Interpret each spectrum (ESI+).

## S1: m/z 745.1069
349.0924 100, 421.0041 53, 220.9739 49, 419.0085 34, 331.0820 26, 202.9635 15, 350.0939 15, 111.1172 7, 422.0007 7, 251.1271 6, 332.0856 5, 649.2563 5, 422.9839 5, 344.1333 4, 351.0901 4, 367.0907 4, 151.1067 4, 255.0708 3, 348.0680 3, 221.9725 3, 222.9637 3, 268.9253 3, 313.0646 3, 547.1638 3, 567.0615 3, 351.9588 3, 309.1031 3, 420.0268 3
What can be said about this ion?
Precursor loses C12H20O10 to 421.0041. Small ions: 111.1172 C8H15+. RT = 2.4 min

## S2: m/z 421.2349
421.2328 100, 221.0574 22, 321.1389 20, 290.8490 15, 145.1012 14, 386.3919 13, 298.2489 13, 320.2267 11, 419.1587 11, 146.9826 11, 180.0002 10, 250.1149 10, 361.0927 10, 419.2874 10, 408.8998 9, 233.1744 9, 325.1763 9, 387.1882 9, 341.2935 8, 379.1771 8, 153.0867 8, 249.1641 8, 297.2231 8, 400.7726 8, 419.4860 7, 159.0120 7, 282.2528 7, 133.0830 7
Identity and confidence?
The ion is C18H39NaO7P+. This scan alone may not settle the call. RT = 6.1 min

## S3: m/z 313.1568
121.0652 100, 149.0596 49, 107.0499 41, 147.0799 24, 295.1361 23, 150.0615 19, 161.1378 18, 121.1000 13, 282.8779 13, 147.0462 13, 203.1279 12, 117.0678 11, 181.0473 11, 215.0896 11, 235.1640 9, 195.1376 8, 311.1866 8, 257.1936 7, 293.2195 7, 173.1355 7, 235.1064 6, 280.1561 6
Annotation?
Small ions: 121.0652 C8H9O+, 107.0499 C7H7O+. Tentative formulas, best first: C16H26O4P+, score 0.29. RT = 4.8 min

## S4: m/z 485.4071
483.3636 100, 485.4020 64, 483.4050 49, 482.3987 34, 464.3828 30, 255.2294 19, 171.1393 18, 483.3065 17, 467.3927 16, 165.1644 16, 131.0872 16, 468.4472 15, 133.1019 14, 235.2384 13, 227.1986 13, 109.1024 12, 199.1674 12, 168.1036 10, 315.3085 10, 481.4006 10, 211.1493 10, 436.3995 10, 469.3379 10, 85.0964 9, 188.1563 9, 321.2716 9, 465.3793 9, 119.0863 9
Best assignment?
Small ions: 165.1644 C12H21+, 133.1019 C10H13+, 119.0863 C9H11+. RT = 8.3 min

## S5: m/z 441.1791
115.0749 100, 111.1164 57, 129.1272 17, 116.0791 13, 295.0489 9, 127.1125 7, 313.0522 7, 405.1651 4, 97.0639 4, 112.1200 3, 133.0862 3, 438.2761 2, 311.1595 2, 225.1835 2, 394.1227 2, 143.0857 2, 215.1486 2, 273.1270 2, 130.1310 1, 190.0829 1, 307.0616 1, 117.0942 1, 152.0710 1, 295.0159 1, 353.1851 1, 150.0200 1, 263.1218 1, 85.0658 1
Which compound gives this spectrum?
Small ions: 127.1125 C8H15O+, 111.1164 C8H15+. RT = 3.4 min

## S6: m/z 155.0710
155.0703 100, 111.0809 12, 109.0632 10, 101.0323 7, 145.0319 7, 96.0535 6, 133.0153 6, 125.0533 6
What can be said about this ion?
Ion formula probably C8H11O3+. May be an in-source fragment. RT = 1.8 min

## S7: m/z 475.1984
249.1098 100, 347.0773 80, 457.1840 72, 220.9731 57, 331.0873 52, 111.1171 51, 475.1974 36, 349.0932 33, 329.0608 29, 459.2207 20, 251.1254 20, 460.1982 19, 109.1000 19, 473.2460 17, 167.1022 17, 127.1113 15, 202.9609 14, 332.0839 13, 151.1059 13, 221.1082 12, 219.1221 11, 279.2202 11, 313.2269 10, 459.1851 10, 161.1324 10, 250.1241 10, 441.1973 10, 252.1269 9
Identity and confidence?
Small ions: 161.1324 C12H17+, 111.1171 C8H15+. RT = 3.8 min

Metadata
Organism or sample type: Homo sapiens
Instrument: maXis impact HD
Extract: 90% ethanol-water
Material: stool (fecal swab)
Method: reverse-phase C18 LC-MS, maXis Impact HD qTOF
Study: American Gut Phase 1 - Metabolomics
Tags: human, stool, fecal, metabolome
